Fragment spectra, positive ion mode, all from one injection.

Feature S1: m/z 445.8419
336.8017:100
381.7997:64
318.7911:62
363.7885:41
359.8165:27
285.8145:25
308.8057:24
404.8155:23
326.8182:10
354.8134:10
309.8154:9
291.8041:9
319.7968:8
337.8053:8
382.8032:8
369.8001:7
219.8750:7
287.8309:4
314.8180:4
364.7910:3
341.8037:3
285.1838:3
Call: Reads as inorganic or metal-containing ion. Elutes at 747 s.

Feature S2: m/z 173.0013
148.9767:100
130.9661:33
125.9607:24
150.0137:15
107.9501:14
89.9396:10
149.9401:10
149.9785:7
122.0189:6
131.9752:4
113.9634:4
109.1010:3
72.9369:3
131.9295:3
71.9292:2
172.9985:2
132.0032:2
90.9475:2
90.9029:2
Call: Reads as inorganic or metal-containing ion. Elutes at 748 s.

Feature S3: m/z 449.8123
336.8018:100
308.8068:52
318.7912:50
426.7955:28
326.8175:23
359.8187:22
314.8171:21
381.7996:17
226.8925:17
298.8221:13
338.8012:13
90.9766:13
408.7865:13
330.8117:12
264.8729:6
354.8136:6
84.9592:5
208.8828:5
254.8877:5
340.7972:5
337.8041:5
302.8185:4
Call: Reads as inorganic or metal-containing ion. Elutes at 748 s.

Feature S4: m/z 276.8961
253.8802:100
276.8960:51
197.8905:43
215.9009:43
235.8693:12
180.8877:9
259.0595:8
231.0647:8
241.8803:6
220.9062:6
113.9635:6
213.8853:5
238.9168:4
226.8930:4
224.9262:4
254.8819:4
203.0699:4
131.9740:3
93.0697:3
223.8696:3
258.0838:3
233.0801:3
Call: Reads as inorganic or metal-containing ion. Elutes at 749 s.

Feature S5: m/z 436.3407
149.0231:100 C8H5O3+
71.0853:22 C5H11+
167.0330:19 C8H7O4+
336.8003:15
371.7688:14
57.0700:12 C4H9+
219.8745:10
150.0258:4
396.2209:4
371.8444:4
389.7790:4
201.8653:4
413.9738:4
337.1812:3
326.8472:3
308.8064:3
113.9511:3
224.9321:3
116.0339:2
Call: C26H46NO4+; most likely C26H42O4 as [M+NH4]+. No structure assigned. Likely class: Benzene and substituted derivatives. Elutes at 749 s.

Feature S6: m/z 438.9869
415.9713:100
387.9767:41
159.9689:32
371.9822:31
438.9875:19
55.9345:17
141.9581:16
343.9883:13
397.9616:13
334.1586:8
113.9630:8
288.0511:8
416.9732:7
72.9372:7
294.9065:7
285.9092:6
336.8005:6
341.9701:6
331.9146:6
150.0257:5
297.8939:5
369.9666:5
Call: Reads as inorganic or metal-containing ion. Elutes at 750 s.

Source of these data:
Sample origin: Alternaria
Instrument: Q Exactive
Preparation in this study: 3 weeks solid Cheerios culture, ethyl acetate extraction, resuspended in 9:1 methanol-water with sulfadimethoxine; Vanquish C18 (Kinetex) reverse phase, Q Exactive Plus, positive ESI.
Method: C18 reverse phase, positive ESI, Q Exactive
Material: fungal culture extract
Extract: ethyl acetate
Time: 3 weeks
Dataset: Chemical and Genetic Fungal Diversity
Accession: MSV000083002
